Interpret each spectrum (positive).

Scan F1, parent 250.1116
69.070 | 14.2 <C5H9+>
134.046 | 4.2 <C5H4N5+>
182.049 | 100.0 <C6H8N5S+>
194.049 | 15.4 <C7H8N5S+>
250.112 | 51.0 <C11H16N5S+ (precursor)>
Identity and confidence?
Tentatively N-(3-methylbut-2-enyl)-2-methylsulfanyl-7H-purin-6-amine, CSc1nc(NCC=C(C)C)c2[nH]cnc2n1 (C11H15N5S, [M+H]+). (p = 0.62). Retention time: 4.3 min.
Candidates for C11H15N5S [M+H]+, with the chance of each: N-(3-methylbut-2-enyl)-2-methylsulfanyl-7H-purin-6-amine, CSc1nc(NCC=C(C)C)c2[nH]cnc2n1, p=62%; other, p=38%

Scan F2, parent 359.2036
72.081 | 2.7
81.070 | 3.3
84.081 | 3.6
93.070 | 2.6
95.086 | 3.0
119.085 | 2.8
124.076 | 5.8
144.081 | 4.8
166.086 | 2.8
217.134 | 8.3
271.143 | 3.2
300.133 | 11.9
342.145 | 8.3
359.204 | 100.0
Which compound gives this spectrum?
Low-mass fragments fit 144.081 C10H10N+, 124.076 C7H10NO+, 119.085 C9H11+, 95.086 C7H11+, 93.070 C7H9+, 84.081 C5H10N+, 81.070 C6H9+, 72.081 C4H10N+. Commonly read as 84.081 (lysine or pipecolate immonium), though other structures fit. Formula: undetermined. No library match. Retention time: 4.3 min.

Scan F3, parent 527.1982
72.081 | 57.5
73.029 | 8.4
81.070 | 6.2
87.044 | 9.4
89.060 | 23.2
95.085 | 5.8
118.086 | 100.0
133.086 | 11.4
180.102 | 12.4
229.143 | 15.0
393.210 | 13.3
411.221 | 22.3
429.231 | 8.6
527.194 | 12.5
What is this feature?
Low-mass fragments fit 118.086 C5H12NO2+, 95.085 C7H11+, 89.060 C4H9O2+, 87.044 C4H7O2+, 81.070 C6H9+, 73.029 C3H5O2+, 72.081 C4H10N+. Commonly read as 89.060 (polyethylene glycol unit), though other structures fit. Formula candidates: C23H35N4O6S2+ 0.11. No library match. Retention time: 4.3 min.

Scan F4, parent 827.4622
67.054 | 24.9 <C5H7+>
79.054 | 58.9 <C6H7+>
81.034 | 100.0 <C5H5O+>
81.070 | 34.7 <C6H9+>
83.049 | 57.5 <C5H7O+>
91.054 | 40.1 <C7H7+>
93.070 | 34.8 <C7H9+>
95.049 | 40.6 <C6H7O+>
95.085 | 27.0 <C7H11+>
97.065 | 20.0 <C6H9O+>
105.070 | 39.9 <C8H9+>
107.049 | 22.0 <C7H7O+>
117.070 | 23.2 <C9H9+>
131.085 | 39.2 <C10H11+>
What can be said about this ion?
C37H72NaO18+; most likely C37H72O18 as [M+Na]+. No structure assigned. This ion alone may not settle the call. (p = 0.72). Retention time: 4.3 min.

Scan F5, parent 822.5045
67.055 | 16.5 <C5H7+>
79.054 | 38.4 <C6H7+>
81.034 | 58.4 <C5H5O+>
81.070 | 21.2 <C6H9+>
83.049 | 30.3 <C5H7O+>
89.060 | 47.1 <C4H9O2+>
91.054 | 24.3 <C7H7+>
93.070 | 20.9 <C7H9+>
95.049 | 24.4 <C6H7O+>
105.070 | 23.1 <C8H9+>
131.085 | 21.6 <C10H11+>
133.086 | 24.6
215.128 | 100.0 <C11H19O4+>
259.153 | 17.1 <C13H23O5+>
What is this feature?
C37H76NO18+; most likely C37H72O18 as [M+NH4]+. No structure assigned. This scan alone may not settle the call. (p = 0.88). Retention time: 4.3 min.
Candidates for C37H72O18 [M+NH4]+, with the chance of each: O=C(O)CCCCCCCC(=O)OCCOCCOCCOCCOCCOCCOCCOCCOCCOCCOCCOCCOCCOCCO (in silico), p=14%; other, p=86%

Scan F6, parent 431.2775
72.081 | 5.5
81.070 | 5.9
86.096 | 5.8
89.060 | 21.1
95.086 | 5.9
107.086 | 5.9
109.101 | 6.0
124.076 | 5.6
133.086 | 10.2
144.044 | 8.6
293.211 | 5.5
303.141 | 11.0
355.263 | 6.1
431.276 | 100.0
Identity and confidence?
Low-mass fragments fit 109.101 C8H13+, 107.086 C8H11+, 95.086 C7H11+, 89.060 C4H9O2+, 86.096 C5H12N+, 81.070 C6H9+, 72.081 C4H10N+. Commonly read as 89.060 (polyethylene glycol unit), 86.096 (leucine or isoleucine immonium), though other structures fit. Formula: undetermined. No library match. Retention time: 4.3 min.

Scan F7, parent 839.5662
67.055 | 25.0 <C5H7+>
79.054 | 62.5 <C6H7+>
81.034 | 100.0 <C5H5O+>
81.070 | 31.3 <C6H9+>
83.049 | 55.2 <C5H7O+>
91.054 | 36.6 <C7H7+>
93.070 | 32.6 <C7H9+>
95.049 | 38.2 <C6H7O+>
95.085 | 23.6 <C7H11+>
97.065 | 20.3 <C6H9O+>
105.070 | 34.1 <C8H9+>
107.049 | 23.2 <C7H7O+>
131.085 | 40.4 <C10H11+>
431.277 | 37.4 <C24H40NaO5+>
What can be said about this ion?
Ion formula probably C48H80NaO10+. This scan alone may not settle the call. (p = 0.89). Retention time: 4.3 min.

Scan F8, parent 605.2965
73.029 | 10.1 <C3H5O2+>
89.060 | 37.0
133.086 | 23.2
148.076 | 27.4 <C9H10NO+>
166.086 | 100.0 <C9H12NO2+>
180.102 | 33.4 <C10H14NO2+>
199.133 | 36.5 <C11H19O3+>
229.134 | 20.9 <C14H17N2O+>
271.144 | 15.2 <C16H19N2O2+>
289.154 | 80.4 <C16H21N2O3+>
291.170 | 14.7 <C16H23N2O3+>
301.154 | 11.6 <C17H21N2O3+>
303.170 | 12.6 <C17H23N2O3+>
317.149 | 42.2 <C17H21N2O4+>
Identity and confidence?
C33H41N4O7+; most likely C33H40N4O7 as [M+H]+. No structure assigned. This scan alone may not settle the call. (p = 0.82). Retention time: 4.3 min.

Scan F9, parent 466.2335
89.060 | 13.1
97.101 | 4.1 <C7H13+>
133.086 | 5.7
215.128 | 16.0 <C11H19O4+>
271.144 | 4.0 <C16H19N2O2+>
299.138 | 100.0 <C17H19N2O3+>
300.141 | 8.0
406.213 | 5.3 <C24H28N3O3+>
466.234 | 73.4 <C26H32N3O5+ (precursor)>
What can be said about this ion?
C26H32N3O5+; most likely C26H31N3O5 as [M+H]+. No structure assigned. (p = 0.82). Retention time: 4.3 min.

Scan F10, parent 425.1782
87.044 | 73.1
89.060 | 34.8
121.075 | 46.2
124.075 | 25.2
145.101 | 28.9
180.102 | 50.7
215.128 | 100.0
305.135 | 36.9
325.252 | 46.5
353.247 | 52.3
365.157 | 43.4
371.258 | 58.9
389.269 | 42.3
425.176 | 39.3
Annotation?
Precursor loses C2H4O2 to 365.157. Low-mass fragments fit 145.101 C11H13+, 121.075 C7H9N2+, 89.060 C4H9O2+, 87.044 C4H7O2+. Commonly read as 89.060 (polyethylene glycol unit), though other structures fit. Formula: undetermined. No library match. Retention time: 4.3 min.

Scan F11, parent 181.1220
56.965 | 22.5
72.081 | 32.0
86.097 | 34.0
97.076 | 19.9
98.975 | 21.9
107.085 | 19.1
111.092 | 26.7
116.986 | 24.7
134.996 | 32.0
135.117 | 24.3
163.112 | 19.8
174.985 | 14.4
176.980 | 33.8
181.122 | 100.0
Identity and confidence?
Precursor loses H2O to 163.112, CH2O2 to 135.117. Low-mass fragments fit 163.112 C11H15O+, 135.117 C10H15+, 111.092 C6H11N2+, 107.085 C8H11+, 86.097 C5H12N+, 72.081 C4H10N+. Commonly read as 86.097 (leucine or isoleucine immonium), though other structures fit. Formula: undetermined. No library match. Retention time: 4.3 min.

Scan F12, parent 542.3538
67.054 | 9.2 <C5H7+>
73.029 | 56.4 <C3H5O2+>
81.070 | 9.0 <C6H9+>
87.044 | 13.5 <C4H7O2+>
89.060 | 58.6 <C4H9O2+>
93.070 | 7.8 <C7H9+>
95.085 | 8.6 <C7H11+>
107.085 | 6.4 <C8H11+>
109.101 | 12.5 <C8H13+>
125.096 | 8.3 <C8H13O+>
133.086 | 26.8
177.112 | 10.7 <C8H17O4+>
199.133 | 91.3 <C11H19O3+>
215.128 | 100.0 <C11H19O4+>
What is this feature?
Ion formula probably C25H52NO11+. This scan alone may not settle the call. (p = 0.78). Retention time: 4.3 min.

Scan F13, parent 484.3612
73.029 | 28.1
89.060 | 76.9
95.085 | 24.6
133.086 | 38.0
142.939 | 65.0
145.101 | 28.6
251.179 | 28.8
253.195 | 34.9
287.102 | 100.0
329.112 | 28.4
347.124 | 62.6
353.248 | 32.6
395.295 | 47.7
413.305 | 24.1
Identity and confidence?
Low-mass fragments fit 145.101 C11H13+, 95.085 C7H11+, 89.060 C4H9O2+, 73.029 C3H5O2+. Commonly read as 89.060 (polyethylene glycol unit), though other structures fit. Formula: undetermined. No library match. Retention time: 4.3 min.

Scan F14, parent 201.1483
55.055 | 32.1 <C4H7+>
57.034 | 7.1 <C3H5O+>
59.050 | 8.4 <C3H7O+>
67.055 | 15.2 <C5H7+>
72.081 | 5.8
81.070 | 100.0 <C6H9+>
83.086 | 58.4 <C6H11+>
84.081 | 9.0
85.065 | 13.0 <C5H9O+>
86.096 | 6.7
95.085 | 7.1 <C7H11+>
123.117 | 49.5 <C9H15+>
156.138 | 6.0
184.133 | 7.7
What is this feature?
C11H21O3+; most likely C11H20O3 as [M+H]+. No structure assigned. (p = 0.88). Retention time: 4.3 min.

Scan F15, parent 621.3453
73.029 | 28.2 <C3H5O2+>
73.065 | 9.8 <C4H9O+>
80.055 | 10.7
87.044 | 23.5 <C4H7O2+>
89.060 | 100.0 <C4H9O2+>
102.067 | 10.9
115.075 | 8.3 <C6H11O2+>
133.086 | 50.7
166.089 | 8.1
177.112 | 18.0 <C8H17O4+>
188.103 | 9.4
207.076 | 20.1
301.153 | 12.3
621.346 | 46.7 <C28H54NaO13+ (precursor)>
What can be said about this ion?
Ion formula probably C28H54NaO13+. This ion alone may not settle the call. (p = 0.82). Retention time: 4.4 min.

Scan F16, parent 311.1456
72.081 | 11.5
85.028 | 4.9 <C4H5O2+>
89.060 | 5.1 <C4H9O2+>
109.101 | 6.6 <C8H13+>
110.071 | 12.7
124.075 | 4.8
130.065 | 5.9
133.101 | 6.2
156.077 | 11.6
191.104 | 7.1 <C10H16NaO2+>
194.082 | 5.1
251.125 | 46.1 <C12H20NaO4+>
267.206 | 8.4
311.147 | 100.0 <C14H24NaO6+ (precursor)>
Identity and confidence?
Ion formula probably C14H24NaO6+. This scan alone may not settle the call. (p = 0.81). Retention time: 4.4 min.

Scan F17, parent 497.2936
73.029 | 35.6 <C3H5O2+>
81.070 | 22.9 <C6H9+>
87.044 | 21.5 <C4H7O2+>
89.060 | 80.4
107.085 | 20.9 <C8H11+>
109.101 | 30.5 <C8H13+>
133.086 | 34.7
133.101 | 19.1
145.101 | 20.2 <C11H13+>
159.117 | 19.6 <C12H15+>
162.076 | 100.0
253.195 | 34.7 <C19H25+>
381.315 | 56.8
399.326 | 55.9 <C27H43O2+>
What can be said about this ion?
Ion formula C27H45O6S+; adduct and structure open. This scan alone may not settle the call. (p = 0.91). Retention time: 4.4 min.

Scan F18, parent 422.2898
83.049 | 22.0 <C5H7O+>
147.117 | 11.2 <C11H15+>
159.117 | 8.8 <C12H15+>
195.117 | 8.9 <C15H15+>
243.138 | 11.3
305.226 | 31.8 <C23H29+>
323.237 | 44.6 <C23H31O+>
333.221 | 15.1 <C24H29O+>
351.232 | 100.0 <C24H31O2+>
352.235 | 10.3
369.242 | 86.8 <C24H33O3+>
370.246 | 10.2
387.253 | 70.4 <C24H35O4+>
405.264 | 13.3 <C24H37O5+>
Best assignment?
[M+NH4]+ of C24H36O5; a weak lead is 3a-7,12-diketo-cholanic-acid, CC(CCC(=O)O)C1CCC2C3C(=O)CC4CC(O)CCC4(C)C3CC(=O)C12C or something close to it. (p = 0.64). Retention time: 4.4 min.
Candidates for C24H36O5 [M+NH4]+, with the chance of each: 3a-7,12-diketo-cholanic-acid, CC(CCC(=O)O)C1CCC2C3C(=O)CC4CC(O)CCC4(C)C3CC(=O)C12C, p=33%; 3alpha-Hydroxy-1,7-dioxo-5beta-cholan-24-oic Acid, CC(CCC(=O)O)C1CCC2C3C(=O)CC4CC(O)CC(=O)C4(C)C3CCC12C, p=5%; CC(CCC(=O)O)C1CCC2C3CC(=O)C4CC(=O)CCC4(C)C3CC(O)C12C, p=3%; other, p=59%

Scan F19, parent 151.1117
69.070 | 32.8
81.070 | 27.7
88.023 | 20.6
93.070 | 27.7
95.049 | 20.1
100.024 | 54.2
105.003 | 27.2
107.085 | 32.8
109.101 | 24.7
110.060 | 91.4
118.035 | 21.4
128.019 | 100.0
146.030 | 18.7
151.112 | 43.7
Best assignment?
Ion formula C10H15O+; adduct and structure open. Some main peaks are unassigned, so the spectrum may be mixed. Retention time: 4.4 min.

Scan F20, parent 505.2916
60.081 | 19.8
73.029 | 11.3 <C3H5O2+>
81.070 | 12.9 <C6H9+>
85.028 | 100.0 <C4H5O2+>
89.060 | 26.8
95.085 | 11.3 <C7H11+>
121.101 | 12.4 <C9H13+>
122.027 | 10.0
130.086 | 17.7
133.086 | 15.5
144.102 | 15.5
301.153 | 11.3
307.190 | 33.7 <C18H27O4+>
505.295 | 97.4 <C30H42NaO5+ (precursor)>
Annotation?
Ion formula probably C30H42NaO5+. This ion alone may not settle the call. (p = 0.81). Retention time: 4.4 min.

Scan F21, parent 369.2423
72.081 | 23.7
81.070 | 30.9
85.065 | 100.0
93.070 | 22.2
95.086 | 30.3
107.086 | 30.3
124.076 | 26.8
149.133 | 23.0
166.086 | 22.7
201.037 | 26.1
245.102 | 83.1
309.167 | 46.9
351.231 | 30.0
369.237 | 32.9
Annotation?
Precursor loses H2O to 351.231. Low-mass fragments fit 149.133 C11H17+, 124.076 C7H10NO+, 107.086 C8H11+, 95.086 C7H11+, 93.070 C7H9+, 85.065 C5H9O+, 81.070 C6H9+, 72.081 C4H10N+. Formula: undetermined. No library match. Retention time: 4.4 min.

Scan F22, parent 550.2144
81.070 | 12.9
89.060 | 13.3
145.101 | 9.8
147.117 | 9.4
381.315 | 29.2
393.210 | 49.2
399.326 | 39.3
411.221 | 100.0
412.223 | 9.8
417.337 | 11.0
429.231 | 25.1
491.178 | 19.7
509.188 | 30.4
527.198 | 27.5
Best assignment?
Low-mass fragments fit 147.117 C11H15+, 145.101 C11H13+, 89.060 C4H9O2+, 81.070 C6H9+. Formula: undetermined. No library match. Retention time: 4.4 min.

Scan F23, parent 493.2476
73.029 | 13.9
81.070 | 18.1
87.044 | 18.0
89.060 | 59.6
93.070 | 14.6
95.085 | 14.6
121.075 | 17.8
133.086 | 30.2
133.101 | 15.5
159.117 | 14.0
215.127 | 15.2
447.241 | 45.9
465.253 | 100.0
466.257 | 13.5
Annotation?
Ion formula probably C22H38NO11+. The selected precursor is its M+1 isotope peak. (p = 0.52). Retention time: 4.4 min.

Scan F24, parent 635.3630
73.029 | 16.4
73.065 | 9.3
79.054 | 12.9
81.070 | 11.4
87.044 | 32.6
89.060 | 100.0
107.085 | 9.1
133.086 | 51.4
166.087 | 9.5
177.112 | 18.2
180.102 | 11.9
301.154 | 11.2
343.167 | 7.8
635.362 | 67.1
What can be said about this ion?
Low-mass fragments fit 166.087 C9H12NO2+, 107.085 C8H11+, 89.060 C4H9O2+, 87.044 C4H7O2+, 81.070 C6H9+, 79.054 C6H7+, 73.065 C4H9O+, 73.029 C3H5O2+. Commonly read as 89.060 (polyethylene glycol unit), though other structures fit. Formula: undetermined. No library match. Retention time: 4.4 min.

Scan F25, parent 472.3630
81.070 | 12.4 <C6H9+>
89.060 | 9.4
95.085 | 8.4 <C7H11+>
107.085 | 8.3 <C8H11+>
145.086 | 22.1 <C7H13O3+>
145.101 | 10.0 <C11H13+>
159.117 | 8.9 <C12H15+>
213.164 | 8.4 <C16H21+>
253.195 | 21.9 <C19H25+>
365.284 | 8.7
383.295 | 15.9 <C26H39O2+>
401.305 | 100.0 <C26H41O3+>
402.308 | 10.1
419.315 | 34.0 <C26H43O4+>
What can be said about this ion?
C26H50NO6+; most likely C26H46O6 as [M+NH4]+. No structure assigned. (p = 0.88). Retention time: 4.4 min.
Candidates for C26H46O6 [M+NH4]+, with the chance of each: 27-Norcholestanehexol, CC(CCC(O)C(O)CO)C1CCC2C3C(O)CC4CC(O)CCC4(C)C3CC(O)C12C, p=44%; other, p=56%

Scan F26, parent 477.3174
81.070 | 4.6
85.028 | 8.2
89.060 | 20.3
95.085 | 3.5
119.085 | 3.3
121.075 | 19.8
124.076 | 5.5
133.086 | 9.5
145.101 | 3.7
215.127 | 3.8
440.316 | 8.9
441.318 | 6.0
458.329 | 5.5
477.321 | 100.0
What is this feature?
Low-mass fragments fit 145.101 C11H13+, 124.076 C7H10NO+, 121.075 C7H9N2+, 119.085 C9H11+, 95.085 C7H11+, 89.060 C4H9O2+, 85.028 C4H5O2+, 81.070 C6H9+. Commonly read as 89.060 (polyethylene glycol unit), though other structures fit. Formula: undetermined. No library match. Retention time: 4.4 min.

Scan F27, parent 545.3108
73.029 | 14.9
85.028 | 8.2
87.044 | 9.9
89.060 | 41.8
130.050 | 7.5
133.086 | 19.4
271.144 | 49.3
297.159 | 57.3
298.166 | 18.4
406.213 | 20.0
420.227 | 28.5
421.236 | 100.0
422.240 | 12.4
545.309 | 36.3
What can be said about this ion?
Ion formula probably C31H45O8+. This scan alone may not settle the call. Some main peaks are unassigned, so the spectrum may be mixed. Retention time: 4.4 min.

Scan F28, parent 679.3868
73.029 | 20.0 <C3H5O2+>
79.054 | 18.6 <C6H7+>
81.034 | 16.6 <C5H5O+>
87.044 | 35.9 <C4H7O2+>
89.060 | 100.0 <C4H9O2+>
133.086 | 57.1
177.112 | 21.3 <C8H17O4+>
180.102 | 16.2
192.102 | 26.4
222.112 | 66.0
230.117 | 16.8
264.123 | 26.4
343.165 | 39.2
679.387 | 67.0 <C31H60NaO14+ (precursor)>
Which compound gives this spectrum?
C31H60NaO14+; most likely C31H60O14 as [M+Na]+. No structure assigned. This ion alone may not settle the call. (p = 0.71). Retention time: 4.4 min.

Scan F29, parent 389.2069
273.159 | 5.3 <C16H21N2O2+>
301.154 | 100.0 <C17H21N2O3+>
302.160 | 17.2
353.186 | 12.4 <C21H25N2O3+>
389.207 | 13.9 <C21H29N2O5+ (precursor)>
What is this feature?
Ion formula probably C21H29N2O5+. (p = 0.54). Retention time: 4.4 min.

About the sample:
Species: Homo sapiens
Instrument: Q Exactive
Study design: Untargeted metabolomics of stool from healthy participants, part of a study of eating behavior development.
Clinical group: healthy
Method: C18 RP-UHPLC, Q Exactive, positive mode
Material: stool
Extract: ethanol-water (9:1)
Project: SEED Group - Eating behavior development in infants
